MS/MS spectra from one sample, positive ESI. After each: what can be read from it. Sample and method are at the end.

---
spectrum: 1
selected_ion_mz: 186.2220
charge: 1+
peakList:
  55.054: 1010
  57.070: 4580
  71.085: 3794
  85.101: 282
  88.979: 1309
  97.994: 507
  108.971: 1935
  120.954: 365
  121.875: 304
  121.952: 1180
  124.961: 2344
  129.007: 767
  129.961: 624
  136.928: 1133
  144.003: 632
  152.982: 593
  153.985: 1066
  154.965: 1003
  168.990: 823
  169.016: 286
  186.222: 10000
The ion is C12H28N+. Retention 743 s.

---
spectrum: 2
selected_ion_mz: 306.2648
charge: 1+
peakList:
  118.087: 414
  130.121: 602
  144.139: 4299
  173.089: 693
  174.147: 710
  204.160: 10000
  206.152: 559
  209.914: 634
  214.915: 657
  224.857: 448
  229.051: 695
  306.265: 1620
Best ion formula, uncertain: C16H36NO4+. Another ion of the same compound would help confirm this. Estimated probability 0.60. Retention 691 s.
Peaks: 306.265 = C16H36NO4+ precursor; 204.160 = C10H22NO3+; 174.147 = C9H20NO2+; 144.139 = C8H18NO+; 130.121 = C7H16NO+; 118.087 = C5H12NO2+

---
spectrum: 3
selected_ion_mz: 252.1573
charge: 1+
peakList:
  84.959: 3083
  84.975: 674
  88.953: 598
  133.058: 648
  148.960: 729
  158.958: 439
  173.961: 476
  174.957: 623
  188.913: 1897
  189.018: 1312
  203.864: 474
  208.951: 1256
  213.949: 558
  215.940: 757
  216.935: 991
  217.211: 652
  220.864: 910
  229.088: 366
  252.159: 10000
The ion is C12H23NNaO3+. Another ion of the same compound would help confirm this. Retention 738 s.

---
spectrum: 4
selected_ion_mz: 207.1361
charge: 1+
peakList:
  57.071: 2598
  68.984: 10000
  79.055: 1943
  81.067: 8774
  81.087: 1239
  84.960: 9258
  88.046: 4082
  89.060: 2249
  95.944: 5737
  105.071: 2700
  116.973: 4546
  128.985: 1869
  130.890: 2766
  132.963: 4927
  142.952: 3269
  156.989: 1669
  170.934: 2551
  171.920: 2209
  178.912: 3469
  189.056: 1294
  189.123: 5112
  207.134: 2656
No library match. No formula scored well. Retention 710 s.

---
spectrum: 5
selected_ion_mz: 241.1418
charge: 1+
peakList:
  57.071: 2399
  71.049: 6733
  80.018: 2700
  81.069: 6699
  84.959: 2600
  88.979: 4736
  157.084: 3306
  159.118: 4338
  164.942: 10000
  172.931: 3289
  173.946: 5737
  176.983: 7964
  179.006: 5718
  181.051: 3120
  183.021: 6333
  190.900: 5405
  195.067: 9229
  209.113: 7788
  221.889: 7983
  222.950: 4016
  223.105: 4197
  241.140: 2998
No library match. No formula scored well. Neutral losses: CH4O to 209.113. Retention 711 s.

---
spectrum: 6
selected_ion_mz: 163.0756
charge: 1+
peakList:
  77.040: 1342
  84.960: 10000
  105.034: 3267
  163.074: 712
The ion is C10H11O2+. Much of the strong signal is not assigned to this ion. Retention 735 s.

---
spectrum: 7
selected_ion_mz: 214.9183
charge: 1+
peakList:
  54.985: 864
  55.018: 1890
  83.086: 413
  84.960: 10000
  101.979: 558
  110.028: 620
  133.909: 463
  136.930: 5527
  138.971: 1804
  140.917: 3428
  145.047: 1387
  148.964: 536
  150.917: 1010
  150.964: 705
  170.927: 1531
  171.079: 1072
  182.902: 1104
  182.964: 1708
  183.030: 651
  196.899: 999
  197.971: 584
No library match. No formula scored well. Neutral losses: CO2 to 170.927, C2H2O3 to 140.917. Retention 730 s.

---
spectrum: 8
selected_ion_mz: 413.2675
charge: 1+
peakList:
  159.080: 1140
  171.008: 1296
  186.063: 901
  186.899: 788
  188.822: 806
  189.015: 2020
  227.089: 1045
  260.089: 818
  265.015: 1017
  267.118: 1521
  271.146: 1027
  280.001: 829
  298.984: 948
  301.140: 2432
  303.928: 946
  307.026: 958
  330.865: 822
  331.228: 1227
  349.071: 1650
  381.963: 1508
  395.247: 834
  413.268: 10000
Best ion formula, uncertain: C24H38NaO4+. Retention 740 s.

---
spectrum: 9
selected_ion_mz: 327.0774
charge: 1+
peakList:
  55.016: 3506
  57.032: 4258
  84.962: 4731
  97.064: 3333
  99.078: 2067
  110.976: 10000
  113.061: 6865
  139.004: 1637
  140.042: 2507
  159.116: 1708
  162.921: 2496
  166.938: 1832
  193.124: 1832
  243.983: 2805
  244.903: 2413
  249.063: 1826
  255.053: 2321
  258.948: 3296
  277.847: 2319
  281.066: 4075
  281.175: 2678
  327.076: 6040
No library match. No formula scored well. Retention 731 s.

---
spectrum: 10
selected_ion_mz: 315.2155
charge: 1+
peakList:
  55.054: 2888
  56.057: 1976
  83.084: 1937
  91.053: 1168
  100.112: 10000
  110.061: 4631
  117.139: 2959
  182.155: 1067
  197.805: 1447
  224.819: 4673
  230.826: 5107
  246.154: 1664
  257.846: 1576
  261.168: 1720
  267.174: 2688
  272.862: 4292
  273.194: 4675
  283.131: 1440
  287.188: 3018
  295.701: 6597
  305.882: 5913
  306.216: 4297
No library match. No formula scored well. Retention 722 s.

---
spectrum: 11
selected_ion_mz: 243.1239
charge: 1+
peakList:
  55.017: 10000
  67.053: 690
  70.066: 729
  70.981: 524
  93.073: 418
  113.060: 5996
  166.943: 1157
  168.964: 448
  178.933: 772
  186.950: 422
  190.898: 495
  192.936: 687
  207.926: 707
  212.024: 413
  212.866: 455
Best ion formula, uncertain: C12H19O5+. Estimated probability 0.60. Retention 730 s.
Peaks: 113.060 = C6H9O2+; 67.053 = C5H7+; 55.017 = C3H3O+
Structure candidates for C12H18O5 [M+H]+, most likely first: 1-(2-prop-2-enoyloxypropoxy)propan-2-yl prop-2-enoate, C=CC(=O)OC(C)COCC(C)OC(=O)C=C: 0.07; 2-(1-prop-2-enoyloxypropan-2-yloxy)propyl prop-2-enoate, C=CC(=O)OCC(C)OC(C)COC(=O)C=C: 0.04; C=CC(=O)OCC(C)OC(=O)C(=C)CCCO: 0.04; 2-(2-prop-2-enoyloxypropoxy)propyl prop-2-enoate, C=CC(=O)OCC(C)OCC(C)OC(=O)C=C: 0.04; something else: 0.81

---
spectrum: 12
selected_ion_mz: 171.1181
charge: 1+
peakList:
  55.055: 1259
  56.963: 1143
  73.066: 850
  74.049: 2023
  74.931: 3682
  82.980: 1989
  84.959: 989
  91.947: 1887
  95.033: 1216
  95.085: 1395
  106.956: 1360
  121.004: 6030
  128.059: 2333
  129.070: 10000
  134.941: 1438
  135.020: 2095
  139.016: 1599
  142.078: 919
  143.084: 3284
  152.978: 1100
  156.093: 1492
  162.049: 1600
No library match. No formula scored well. Neutral losses: C3H6 to 129.070. Retention 744 s.

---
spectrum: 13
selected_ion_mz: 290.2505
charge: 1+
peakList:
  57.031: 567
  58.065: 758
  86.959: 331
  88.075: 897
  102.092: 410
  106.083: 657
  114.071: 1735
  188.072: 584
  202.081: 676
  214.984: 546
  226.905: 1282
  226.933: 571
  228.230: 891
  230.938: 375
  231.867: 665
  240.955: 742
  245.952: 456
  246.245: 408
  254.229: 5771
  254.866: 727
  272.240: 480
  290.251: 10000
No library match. No formula scored well. Neutral losses: 2 H2O to 254.229. Retention 733 s.

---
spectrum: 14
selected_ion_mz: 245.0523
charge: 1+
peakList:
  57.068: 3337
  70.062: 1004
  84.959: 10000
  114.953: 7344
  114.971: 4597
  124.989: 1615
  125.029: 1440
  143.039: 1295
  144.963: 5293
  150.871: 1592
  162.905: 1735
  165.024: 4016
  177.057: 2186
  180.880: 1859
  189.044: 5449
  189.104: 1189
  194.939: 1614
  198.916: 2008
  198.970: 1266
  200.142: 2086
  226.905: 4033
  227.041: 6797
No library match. No formula scored well. Neutral losses: H2O to 227.041. Retention 698 s.

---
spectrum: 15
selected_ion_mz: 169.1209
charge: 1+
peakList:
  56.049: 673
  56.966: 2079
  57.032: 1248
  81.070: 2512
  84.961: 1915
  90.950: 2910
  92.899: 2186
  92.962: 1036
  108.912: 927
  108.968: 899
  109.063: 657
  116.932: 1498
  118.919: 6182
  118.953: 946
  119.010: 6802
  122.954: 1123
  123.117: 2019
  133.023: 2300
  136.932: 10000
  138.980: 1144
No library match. No formula scored well. Retention 722 s.

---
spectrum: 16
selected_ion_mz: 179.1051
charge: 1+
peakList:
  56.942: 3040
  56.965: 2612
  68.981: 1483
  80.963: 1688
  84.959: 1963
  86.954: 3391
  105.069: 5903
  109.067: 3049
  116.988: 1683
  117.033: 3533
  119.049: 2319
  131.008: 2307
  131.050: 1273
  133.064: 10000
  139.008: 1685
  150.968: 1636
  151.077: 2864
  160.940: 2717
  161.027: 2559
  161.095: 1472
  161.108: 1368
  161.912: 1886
Best ion formula, uncertain: C9H16NaO2+. Another ion of the same compound would help confirm this. Much of the strong signal is not assigned to this ion. Retention 699 s.

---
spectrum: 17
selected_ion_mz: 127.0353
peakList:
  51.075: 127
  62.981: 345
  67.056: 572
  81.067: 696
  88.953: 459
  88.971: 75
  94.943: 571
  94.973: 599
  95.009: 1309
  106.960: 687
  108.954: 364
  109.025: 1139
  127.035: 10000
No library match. No formula scored well. Neutral losses: H2O to 109.025, CH4O to 95.009. Retention 729 s.

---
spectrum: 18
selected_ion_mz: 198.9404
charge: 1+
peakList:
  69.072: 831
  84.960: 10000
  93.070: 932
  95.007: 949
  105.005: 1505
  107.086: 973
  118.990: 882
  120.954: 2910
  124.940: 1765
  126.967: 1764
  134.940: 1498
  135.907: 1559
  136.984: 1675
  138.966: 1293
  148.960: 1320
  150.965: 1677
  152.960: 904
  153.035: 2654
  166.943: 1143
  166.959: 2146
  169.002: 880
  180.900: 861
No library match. No formula scored well. Neutral losses: C2H2O3 to 124.940. Retention 707 s.

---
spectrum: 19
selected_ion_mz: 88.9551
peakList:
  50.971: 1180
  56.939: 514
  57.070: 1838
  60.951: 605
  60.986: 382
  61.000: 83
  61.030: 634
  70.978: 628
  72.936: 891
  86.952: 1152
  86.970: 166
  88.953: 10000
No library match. No formula scored well. Retention 732 s.

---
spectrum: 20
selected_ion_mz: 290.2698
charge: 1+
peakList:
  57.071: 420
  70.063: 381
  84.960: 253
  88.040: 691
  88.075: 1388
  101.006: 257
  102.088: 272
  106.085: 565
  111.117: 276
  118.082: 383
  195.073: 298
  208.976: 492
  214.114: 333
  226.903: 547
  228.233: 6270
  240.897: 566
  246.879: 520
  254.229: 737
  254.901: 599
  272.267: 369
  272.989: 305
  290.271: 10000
Best ion formula, uncertain: C16H36NO3+. Estimated probability 0.60. Retention 738 s.
Peaks: 290.271 = C16H36NO3+ precursor; 228.233 = C14H30NO+ (loss of C2H6O2); 111.117 = C8H15+; 106.085 = C4H12NO2+; 88.075 = C4H10NO+; 88.040 = C3H6NO2+; 57.071 = C4H9+

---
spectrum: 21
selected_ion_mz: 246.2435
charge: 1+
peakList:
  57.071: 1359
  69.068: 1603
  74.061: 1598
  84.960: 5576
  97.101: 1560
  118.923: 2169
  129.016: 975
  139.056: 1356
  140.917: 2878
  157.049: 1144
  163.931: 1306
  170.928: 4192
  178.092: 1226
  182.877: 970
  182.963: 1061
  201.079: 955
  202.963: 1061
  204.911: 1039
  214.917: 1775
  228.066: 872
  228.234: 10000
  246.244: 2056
Best ion formula, uncertain: C14H32NO2+. Much of the strong signal is not assigned to this ion. Retention 693 s.

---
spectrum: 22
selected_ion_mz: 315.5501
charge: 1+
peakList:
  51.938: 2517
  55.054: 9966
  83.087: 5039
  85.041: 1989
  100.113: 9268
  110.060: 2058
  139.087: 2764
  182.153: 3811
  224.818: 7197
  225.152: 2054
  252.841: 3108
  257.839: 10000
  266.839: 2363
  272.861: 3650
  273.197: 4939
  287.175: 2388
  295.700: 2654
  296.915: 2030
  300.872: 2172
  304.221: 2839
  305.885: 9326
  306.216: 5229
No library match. No formula scored well. Retention 723 s.

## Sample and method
Instrument: 6545 Q-TOF LC/MS
This injection: run type: blank
Project: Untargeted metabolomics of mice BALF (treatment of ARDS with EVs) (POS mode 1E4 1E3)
Tags: BALF, Mouse, ARDS, lung inflammation, Extracellular vesicles
